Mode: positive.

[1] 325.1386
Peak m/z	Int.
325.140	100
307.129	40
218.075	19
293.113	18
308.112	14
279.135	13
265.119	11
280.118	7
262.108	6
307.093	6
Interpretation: C15H21N2O6+; most likely C15H20N2O6 as [M+H]+. No structure assigned. A better scan would help confirm this. Estimated probability 0.72. Retention 171 s.
Peak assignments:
  325.140 C15H21N2O6+ precursor
  308.112 C15H18NO6+
  307.129 C15H19N2O5+
  293.113 C14H17N2O5+
  280.118 C14H18NO5+
  279.135 C14H19N2O4+
  265.119 C13H17N2O4+
  262.108 C14H16NO4+

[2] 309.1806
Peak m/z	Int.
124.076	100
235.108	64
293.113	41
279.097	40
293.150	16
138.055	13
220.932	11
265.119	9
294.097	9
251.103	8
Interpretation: C16H25N2O4+; most likely C16H24N2O4 as [M+H]+. No structure assigned. Likely class: Carboxylic acids and derivatives. A better scan would help confirm this. Estimated probability 0.93. Retention 172 s.
Candidates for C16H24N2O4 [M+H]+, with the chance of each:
  COC(=O)C(Cc1ccc(O)cc1)NC(=O)C(N)CC(C)C, p=16%
  something else, p=84%
Peak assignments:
  293.150 C15H21N2O4+
  265.119 C13H17N2O4+
  251.103 C12H15N2O4+
  235.108 C12H15N2O3+
  138.055 C7H8NO2+
  124.076 C7H10NO+

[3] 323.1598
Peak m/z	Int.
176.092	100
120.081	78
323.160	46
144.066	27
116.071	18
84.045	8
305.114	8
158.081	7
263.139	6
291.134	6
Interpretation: [M+H]+ of C16H22N2O5; probably COC(=O)CCC(NC(=O)C(N)Cc1ccccc1)C(=O)OC or a near isomer. Likely class: Carboxylic acids and derivatives. Estimated probability 0.73. Retention 173 s.
Candidates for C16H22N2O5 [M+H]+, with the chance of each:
  COC(=O)CCC(NC(=O)C(N)Cc1ccccc1)C(=O)OC, p=73%
  something else, p=27%
Peak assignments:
  323.160 C16H23N2O5+ precursor
  291.134 C15H19N2O4+
  263.139 C14H19N2O3+
  176.092 C7H14NO4+
  158.081 C7H12NO3+
  144.066 C6H10NO3+
  120.081 C8H10N+
  116.071 C5H10NO2+
  84.045 C4H6NO+

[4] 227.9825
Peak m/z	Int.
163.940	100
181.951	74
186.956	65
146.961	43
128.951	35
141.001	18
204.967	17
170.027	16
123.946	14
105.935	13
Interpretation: Reads as inorganic or metal-containing ion. Estimated probability 0.80. Retention 173 s.

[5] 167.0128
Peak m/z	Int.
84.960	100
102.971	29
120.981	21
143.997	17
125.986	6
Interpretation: Reads as inorganic or metal-containing ion. Estimated probability 0.80. Retention 174 s.

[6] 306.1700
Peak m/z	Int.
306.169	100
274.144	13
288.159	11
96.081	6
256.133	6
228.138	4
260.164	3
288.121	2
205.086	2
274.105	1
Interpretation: C17H24NO4+; most likely C17H23NO4 as [M+H]+. No structure assigned. Estimated probability 0.89. Retention 176 s.
Candidates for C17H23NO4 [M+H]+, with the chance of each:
  COC1CC=C2CCN3CCCC4(O)COC(=O)C=C4C23C1, p=21%
  COC1CC=C2CCN3CCCC4(CO)OC(=O)C=C4C23C1, p=6%
  CCC1=CC2CC3(OC(=O)C=C13)C1CCC(C(OC)OC)N21, p=4%
  COC(=O)CCC1CC2=CC(=O)OC23CC1N1CCCCC13 (in silico), p=3%
  something else, p=66%
Peak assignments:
  306.169 C17H24NO4+ precursor
  288.159 C17H22NO3+
  274.144 C16H20NO3+
  260.164 C16H22NO2+
  256.133 C16H18NO2+
  228.138 C15H18NO+
  205.086 C12H13O3+
  96.081 C6H10N+

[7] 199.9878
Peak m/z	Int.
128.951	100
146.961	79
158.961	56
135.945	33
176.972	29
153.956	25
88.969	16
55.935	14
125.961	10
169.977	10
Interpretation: Reads as inorganic or metal-containing ion. Estimated probability 0.80. Retention 177 s.

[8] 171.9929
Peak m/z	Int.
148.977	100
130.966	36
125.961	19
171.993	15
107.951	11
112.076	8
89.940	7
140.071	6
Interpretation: Reads as inorganic or metal-containing ion. Estimated probability 0.80. Retention 179 s.

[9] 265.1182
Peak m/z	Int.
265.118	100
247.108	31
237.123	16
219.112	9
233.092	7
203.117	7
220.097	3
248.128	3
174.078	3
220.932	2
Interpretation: C13H17N2O4+; most likely C13H16N2O4 as [M+H]+. No structure assigned. Estimated probability 0.89. Retention 179 s.
Peak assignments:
  265.118 C13H17N2O4+ precursor
  247.108 C13H15N2O3+
  237.123 C12H17N2O3+
  233.092 C12H13N2O3+
  220.097 C12H14NO3+
  203.117 C12H15N2O+

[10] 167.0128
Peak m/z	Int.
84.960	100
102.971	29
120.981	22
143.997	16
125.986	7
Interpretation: Reads as inorganic or metal-containing ion. Estimated probability 0.80. Retention 180 s.

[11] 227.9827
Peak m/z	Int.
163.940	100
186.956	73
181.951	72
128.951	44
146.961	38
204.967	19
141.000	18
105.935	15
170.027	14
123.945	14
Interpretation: Reads as inorganic or metal-containing ion. Estimated probability 0.80. Retention 180 s.

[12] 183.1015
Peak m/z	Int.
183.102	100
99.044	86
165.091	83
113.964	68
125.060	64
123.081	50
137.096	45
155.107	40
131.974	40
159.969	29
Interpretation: C10H15O3+; most likely C10H14O3 as [M+H]+. No structure assigned. Estimated probability 0.84. Retention 181 s.
Peak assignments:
  183.102 C10H15O3+ precursor
  165.091 C10H13O2+
  155.107 C9H15O2+
  137.096 C9H13O+
  125.060 C7H9O2+
  123.081 C8H11O+
  99.044 C5H7O2+

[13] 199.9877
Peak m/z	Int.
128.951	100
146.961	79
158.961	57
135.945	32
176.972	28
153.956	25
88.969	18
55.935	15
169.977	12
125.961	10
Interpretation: Reads as inorganic or metal-containing ion. Estimated probability 0.80. Retention 182 s.

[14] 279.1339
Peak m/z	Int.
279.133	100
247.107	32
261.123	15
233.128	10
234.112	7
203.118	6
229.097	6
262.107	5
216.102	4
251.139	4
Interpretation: Best ion formula, uncertain: C14H19N2O4+. Estimated probability 0.90. Retention 184 s.
Peak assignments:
  279.133 C14H19N2O4+ precursor
  262.107 C14H16NO4+
  261.123 C14H17N2O3+
  251.139 C13H19N2O3+
  247.107 C13H15N2O3+
  234.112 C13H16NO3+
  233.128 C13H17N2O2+
  229.097 C13H13N2O2+
  216.102 C13H14NO2+
  203.118 C12H15N2O+

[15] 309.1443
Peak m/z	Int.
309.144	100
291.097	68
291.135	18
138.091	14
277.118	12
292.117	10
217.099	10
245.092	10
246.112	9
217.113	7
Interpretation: C15H21N2O5+; most likely C15H20N2O5 as [M+H]+. No structure assigned. Retention 190 s.

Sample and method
Species named by the depositors: Synechococcus and Environmental
Acquired on: Q-Exactive HF
Preparation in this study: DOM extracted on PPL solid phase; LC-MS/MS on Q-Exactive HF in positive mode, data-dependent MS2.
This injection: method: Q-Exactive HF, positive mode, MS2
Data set: InterLab DOM Comparison Lab 8 - Raw and mzML files
